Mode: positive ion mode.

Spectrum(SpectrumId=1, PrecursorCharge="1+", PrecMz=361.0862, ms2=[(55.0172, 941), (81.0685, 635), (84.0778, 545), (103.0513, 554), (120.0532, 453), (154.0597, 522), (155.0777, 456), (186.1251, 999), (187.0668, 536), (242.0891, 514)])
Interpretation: Fragments with one fitting formula: 55.0172 C3H3O+. No confident formula. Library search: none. Retention time: 78 s.

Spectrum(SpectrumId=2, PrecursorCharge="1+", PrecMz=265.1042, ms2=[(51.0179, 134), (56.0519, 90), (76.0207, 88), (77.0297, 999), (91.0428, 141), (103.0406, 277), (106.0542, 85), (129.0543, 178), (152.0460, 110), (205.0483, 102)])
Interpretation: Tentative composition C14H17O5+. A better scan would help confirm this. Much of the strong signal is not assigned to this ion. Retention time: 83 s.

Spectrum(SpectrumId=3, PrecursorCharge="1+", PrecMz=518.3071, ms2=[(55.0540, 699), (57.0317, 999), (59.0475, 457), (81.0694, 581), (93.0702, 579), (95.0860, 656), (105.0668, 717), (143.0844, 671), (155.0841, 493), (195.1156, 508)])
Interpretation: Fragments with one fitting formula: 95.0860 C7H11+, 93.0702 C7H9+, 59.0475 C3H7O+, 57.0317 C3H5O+, 55.0540 C4H7+. Ranked ion formulas (unconfirmed): C27H45NNaO7+ 0.17. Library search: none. Retention time: 86 s.

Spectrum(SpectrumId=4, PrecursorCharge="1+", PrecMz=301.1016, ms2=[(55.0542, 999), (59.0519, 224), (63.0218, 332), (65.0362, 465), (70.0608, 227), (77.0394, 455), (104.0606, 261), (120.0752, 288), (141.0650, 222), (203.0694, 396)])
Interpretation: Fragments with one fitting formula: 55.0542 C4H7+. No confident formula. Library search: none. Retention time: 88 s.

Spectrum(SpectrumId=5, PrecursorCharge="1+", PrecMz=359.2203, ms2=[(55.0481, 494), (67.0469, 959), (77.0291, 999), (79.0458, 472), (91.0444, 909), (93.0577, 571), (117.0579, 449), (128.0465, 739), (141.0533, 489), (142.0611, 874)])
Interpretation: Composition C22H31O4+; not identified further. A better scan would help confirm this. Much of the strong signal is not assigned to this ion. Retention time: 91 s.

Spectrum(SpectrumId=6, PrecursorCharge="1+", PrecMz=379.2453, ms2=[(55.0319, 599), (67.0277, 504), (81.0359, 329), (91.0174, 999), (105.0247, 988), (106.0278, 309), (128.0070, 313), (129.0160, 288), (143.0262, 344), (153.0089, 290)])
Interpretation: Tentative composition C22H35O5+. This ion alone may not settle the call. Much of the strong signal is not assigned to this ion. Retention time: 96 s.

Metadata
Source: Antarctic bacteria
Mass spectrometer: Agilent QTOF
Medium: CGA
Project: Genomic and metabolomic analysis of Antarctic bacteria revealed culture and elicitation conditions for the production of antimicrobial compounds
Tags: Metabolome, Antarctic, Bacteria
